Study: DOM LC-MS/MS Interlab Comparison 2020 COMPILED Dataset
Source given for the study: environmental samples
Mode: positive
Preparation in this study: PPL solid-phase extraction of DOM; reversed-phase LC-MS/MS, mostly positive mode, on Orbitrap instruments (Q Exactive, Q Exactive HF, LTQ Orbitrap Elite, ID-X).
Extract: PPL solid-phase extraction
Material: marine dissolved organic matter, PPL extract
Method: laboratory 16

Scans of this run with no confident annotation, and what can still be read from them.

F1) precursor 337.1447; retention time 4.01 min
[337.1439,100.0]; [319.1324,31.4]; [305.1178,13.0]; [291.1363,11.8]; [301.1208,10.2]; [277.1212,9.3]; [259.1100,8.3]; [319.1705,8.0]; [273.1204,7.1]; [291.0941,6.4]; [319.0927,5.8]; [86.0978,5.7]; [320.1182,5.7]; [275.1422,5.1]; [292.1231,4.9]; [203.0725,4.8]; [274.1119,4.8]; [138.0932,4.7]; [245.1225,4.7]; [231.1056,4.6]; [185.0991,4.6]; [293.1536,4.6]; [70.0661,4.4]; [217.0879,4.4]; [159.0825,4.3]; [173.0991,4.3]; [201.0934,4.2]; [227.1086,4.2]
Precursor loses NH3 to 320.1182, CH4O to 305.1178, CO2 to 293.1536, CH3NO to 292.1231.

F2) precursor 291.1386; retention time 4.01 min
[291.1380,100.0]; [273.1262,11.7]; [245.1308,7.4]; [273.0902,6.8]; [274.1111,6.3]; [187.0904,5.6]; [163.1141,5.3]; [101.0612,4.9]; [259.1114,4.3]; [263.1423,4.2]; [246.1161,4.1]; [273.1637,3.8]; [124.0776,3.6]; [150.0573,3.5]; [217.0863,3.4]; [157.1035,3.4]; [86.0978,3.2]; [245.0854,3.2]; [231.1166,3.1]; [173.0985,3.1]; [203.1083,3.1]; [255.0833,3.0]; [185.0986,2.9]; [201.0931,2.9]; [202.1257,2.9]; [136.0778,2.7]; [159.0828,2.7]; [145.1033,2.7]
Precursor loses NH3 to 274.1111, CH4O to 259.1114, CH3NO to 246.1161, C2H4O2 to 231.1166.

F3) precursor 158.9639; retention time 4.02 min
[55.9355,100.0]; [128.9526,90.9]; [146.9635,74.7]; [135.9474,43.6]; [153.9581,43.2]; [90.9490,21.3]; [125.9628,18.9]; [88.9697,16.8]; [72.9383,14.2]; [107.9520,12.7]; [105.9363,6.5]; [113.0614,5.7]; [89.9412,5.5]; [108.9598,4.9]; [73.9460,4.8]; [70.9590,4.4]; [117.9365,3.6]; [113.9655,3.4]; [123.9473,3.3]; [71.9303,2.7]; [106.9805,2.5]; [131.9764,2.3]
Reads as inorganic or metal-containing ion. (p = 0.80)

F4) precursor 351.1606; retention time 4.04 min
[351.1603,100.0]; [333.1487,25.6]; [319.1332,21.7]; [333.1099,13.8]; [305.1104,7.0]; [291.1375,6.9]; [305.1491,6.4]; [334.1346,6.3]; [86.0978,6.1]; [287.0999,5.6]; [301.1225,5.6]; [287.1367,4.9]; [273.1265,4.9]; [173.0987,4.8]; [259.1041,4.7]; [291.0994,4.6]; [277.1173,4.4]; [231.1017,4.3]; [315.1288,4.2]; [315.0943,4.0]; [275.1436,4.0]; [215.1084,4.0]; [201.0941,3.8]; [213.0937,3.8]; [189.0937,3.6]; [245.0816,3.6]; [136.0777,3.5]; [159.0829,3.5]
Precursor loses NH3 to 334.1346, H2O to 333.1487, CH4O to 319.1332.

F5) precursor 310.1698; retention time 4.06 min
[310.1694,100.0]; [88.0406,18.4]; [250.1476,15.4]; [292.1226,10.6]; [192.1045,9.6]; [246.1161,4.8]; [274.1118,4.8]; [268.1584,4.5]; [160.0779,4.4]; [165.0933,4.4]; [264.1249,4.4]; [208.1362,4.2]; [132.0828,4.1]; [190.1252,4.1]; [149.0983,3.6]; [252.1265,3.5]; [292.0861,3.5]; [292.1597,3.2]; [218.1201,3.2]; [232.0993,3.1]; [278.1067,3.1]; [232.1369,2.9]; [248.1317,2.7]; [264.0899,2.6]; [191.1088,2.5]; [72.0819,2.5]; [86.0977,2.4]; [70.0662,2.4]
Precursor loses H2O to 292.1597, C2H2O to 268.1584, C2H4O2 to 250.1476.

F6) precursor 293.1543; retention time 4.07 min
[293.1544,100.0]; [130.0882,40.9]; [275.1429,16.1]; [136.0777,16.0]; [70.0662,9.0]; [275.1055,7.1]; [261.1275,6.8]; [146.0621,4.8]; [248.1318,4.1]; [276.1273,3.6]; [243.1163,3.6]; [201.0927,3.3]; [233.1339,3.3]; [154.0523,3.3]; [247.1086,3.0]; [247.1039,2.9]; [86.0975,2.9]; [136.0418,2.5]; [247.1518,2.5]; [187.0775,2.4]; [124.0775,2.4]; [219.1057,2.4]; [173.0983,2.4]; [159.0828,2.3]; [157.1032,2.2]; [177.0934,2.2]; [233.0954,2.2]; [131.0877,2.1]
Precursor loses H2O to 275.1429, CH4O to 261.1275, CH3NO to 248.1318.

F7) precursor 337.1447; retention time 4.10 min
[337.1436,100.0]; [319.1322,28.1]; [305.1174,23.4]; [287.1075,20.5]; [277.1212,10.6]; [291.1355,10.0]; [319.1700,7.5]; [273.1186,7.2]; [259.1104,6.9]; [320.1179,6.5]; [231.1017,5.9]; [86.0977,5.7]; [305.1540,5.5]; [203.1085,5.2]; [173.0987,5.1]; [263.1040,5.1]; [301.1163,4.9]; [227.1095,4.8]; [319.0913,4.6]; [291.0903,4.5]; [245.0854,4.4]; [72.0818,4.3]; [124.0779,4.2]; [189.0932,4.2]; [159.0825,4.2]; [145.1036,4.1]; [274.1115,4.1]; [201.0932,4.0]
Precursor loses NH3 to 320.1179, CH4O to 305.1174.

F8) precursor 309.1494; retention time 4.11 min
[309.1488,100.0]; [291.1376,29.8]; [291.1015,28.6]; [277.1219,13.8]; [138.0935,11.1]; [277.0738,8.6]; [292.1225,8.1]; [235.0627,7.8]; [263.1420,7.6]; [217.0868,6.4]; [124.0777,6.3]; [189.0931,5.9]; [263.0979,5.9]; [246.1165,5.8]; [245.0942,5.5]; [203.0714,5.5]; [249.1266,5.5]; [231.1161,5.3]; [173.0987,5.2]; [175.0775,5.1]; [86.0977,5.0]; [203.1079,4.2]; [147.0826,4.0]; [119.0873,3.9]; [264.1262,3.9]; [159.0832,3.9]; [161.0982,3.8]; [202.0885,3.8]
Reads as calcium adduct ion (CaC17H26ONa+). (p = 0.55)

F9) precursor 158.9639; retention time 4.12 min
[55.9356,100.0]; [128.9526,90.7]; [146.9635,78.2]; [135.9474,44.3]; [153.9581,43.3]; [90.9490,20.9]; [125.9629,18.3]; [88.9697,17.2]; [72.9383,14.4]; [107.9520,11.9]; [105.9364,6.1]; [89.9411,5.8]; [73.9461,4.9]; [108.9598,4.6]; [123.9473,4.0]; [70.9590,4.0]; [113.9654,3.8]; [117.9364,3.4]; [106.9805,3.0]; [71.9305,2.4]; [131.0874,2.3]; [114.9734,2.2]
Reads as inorganic or metal-containing ion. (p = 0.80)

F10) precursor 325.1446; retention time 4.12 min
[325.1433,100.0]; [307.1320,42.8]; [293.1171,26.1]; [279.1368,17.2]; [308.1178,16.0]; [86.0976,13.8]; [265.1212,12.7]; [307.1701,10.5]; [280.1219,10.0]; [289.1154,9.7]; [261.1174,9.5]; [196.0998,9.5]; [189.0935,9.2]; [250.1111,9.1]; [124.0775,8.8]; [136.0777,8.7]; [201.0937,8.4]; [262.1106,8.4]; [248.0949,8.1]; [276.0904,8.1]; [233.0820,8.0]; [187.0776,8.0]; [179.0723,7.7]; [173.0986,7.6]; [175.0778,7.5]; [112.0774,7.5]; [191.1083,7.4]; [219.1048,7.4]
Precursor loses NH3 to 308.1178, CH4O to 293.1171, CH3NO to 280.1219.

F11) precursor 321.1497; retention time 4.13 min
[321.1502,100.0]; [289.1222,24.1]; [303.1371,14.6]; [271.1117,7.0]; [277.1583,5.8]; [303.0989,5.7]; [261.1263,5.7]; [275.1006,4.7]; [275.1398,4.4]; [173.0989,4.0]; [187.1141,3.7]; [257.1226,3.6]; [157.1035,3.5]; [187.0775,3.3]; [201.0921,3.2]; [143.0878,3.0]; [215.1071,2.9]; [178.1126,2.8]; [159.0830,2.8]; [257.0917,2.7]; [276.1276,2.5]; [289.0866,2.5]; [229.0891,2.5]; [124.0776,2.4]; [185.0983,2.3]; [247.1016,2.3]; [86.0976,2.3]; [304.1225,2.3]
Precursor loses CH4O to 289.1222, CH3NO to 276.1276.

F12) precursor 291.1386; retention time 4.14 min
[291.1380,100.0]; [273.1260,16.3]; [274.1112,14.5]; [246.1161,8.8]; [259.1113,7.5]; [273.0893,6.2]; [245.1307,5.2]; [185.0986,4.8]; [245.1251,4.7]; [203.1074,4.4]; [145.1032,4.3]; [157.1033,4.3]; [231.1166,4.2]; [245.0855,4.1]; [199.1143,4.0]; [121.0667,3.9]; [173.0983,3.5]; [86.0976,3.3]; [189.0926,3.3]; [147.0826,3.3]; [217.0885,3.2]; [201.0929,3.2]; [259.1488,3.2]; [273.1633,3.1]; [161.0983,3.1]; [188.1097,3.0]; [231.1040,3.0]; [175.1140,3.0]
Precursor loses NH3 to 274.1112, CH4O to 259.1113, CH3NO to 246.1161, C2H4O2 to 231.1166.

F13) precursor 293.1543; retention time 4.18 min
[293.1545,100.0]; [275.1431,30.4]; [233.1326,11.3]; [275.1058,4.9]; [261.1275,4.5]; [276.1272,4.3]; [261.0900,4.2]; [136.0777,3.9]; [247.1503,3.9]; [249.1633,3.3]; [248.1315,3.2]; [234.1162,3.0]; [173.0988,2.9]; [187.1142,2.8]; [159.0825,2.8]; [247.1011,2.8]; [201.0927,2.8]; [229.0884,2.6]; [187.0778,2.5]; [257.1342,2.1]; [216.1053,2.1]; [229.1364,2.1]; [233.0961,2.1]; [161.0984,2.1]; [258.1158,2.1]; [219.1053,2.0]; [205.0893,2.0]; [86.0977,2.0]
Precursor loses NH3 to 276.1272, H2O to 275.1431, CH4O to 261.1275, C2H4O2 to 233.1326.

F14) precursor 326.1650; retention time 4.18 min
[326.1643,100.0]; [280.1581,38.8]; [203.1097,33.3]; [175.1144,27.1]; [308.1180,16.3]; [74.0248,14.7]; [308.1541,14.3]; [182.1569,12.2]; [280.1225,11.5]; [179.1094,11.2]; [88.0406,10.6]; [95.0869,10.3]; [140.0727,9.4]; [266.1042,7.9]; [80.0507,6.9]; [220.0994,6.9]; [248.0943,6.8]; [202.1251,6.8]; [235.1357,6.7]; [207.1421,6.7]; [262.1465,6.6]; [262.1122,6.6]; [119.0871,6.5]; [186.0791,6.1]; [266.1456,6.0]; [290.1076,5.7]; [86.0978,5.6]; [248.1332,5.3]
Precursor loses H2O to 308.1541, C2H6O to 280.1225.

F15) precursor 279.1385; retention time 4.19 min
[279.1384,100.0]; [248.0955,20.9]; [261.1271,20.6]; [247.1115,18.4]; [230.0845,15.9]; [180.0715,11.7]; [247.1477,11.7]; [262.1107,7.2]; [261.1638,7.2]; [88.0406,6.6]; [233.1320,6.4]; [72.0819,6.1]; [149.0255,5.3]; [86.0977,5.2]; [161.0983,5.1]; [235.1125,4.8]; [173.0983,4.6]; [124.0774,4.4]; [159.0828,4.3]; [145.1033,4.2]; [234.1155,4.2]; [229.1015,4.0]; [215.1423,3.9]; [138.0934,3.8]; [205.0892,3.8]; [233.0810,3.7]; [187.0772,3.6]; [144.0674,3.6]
Precursor loses NH3 to 262.1107, H2O to 261.1271, CH5N to 248.0955, CH4O to 247.1115.

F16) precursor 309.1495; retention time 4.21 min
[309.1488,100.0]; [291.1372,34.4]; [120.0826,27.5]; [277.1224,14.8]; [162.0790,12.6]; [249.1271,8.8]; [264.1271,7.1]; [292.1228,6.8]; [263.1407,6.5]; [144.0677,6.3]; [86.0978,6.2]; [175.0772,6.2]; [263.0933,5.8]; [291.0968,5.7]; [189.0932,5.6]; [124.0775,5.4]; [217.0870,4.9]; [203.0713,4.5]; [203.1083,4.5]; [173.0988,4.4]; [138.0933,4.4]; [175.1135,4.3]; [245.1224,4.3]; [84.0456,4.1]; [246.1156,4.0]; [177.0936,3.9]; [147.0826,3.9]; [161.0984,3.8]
Precursor loses NH3 to 292.1228, CH4O to 277.1224, CH3NO to 264.1271, C2H4O2 to 249.1271.

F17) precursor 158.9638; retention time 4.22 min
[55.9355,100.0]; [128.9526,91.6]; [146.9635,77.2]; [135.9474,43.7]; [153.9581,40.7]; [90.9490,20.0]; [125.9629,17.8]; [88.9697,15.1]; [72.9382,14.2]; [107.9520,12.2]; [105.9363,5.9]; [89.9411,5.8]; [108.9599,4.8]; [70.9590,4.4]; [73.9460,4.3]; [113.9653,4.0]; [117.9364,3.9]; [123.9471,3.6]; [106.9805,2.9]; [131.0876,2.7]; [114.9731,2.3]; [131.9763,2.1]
Reads as inorganic or metal-containing ion. (p = 0.80)

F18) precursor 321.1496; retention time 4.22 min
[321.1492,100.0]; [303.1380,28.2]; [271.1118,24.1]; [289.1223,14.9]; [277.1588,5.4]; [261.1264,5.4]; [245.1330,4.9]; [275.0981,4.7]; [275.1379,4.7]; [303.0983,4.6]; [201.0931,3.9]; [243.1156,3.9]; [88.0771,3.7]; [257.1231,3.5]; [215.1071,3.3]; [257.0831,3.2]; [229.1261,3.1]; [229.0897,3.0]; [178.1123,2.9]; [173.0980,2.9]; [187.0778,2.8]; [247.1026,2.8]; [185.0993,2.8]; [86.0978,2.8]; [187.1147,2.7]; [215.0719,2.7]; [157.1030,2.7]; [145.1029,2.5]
Precursor loses H2O to 303.1380, CH4O to 289.1223, CO2 to 277.1588.

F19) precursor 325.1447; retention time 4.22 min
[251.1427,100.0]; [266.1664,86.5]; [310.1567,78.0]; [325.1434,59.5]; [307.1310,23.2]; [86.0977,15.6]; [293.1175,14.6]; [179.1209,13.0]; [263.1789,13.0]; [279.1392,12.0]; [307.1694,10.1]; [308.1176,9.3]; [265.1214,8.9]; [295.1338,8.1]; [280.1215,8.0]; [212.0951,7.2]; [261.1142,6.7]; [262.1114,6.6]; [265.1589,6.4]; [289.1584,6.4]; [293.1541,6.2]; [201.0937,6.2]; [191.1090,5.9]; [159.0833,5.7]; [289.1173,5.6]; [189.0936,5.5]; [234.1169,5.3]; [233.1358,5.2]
Precursor loses CH4O to 293.1175, CH2O2 to 279.1392.
